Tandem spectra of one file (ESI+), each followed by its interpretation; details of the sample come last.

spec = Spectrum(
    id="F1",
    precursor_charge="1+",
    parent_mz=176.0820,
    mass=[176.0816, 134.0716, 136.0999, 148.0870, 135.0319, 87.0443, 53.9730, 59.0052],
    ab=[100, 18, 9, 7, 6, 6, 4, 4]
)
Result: Ion formula probably C9H10N3O+. RT 6.0 min.

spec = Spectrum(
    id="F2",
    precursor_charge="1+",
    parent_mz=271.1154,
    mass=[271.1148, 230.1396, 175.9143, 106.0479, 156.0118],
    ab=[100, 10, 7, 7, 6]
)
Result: Likely inorganic or metal-containing ion. A better scan would help confirm this. RT 6.0 min.

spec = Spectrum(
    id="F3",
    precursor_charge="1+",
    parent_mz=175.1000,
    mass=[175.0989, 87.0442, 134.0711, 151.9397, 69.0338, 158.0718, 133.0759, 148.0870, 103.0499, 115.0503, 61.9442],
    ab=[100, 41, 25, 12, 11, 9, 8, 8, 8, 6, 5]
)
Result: No annotation. RT 6.0 min.

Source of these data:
Mass spectrometer: Q Exactive
Preparation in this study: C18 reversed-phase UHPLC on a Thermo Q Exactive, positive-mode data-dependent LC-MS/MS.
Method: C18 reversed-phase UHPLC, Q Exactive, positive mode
Run type: standard
Material: standard mix
Data set: EMP 500 Metabolomics
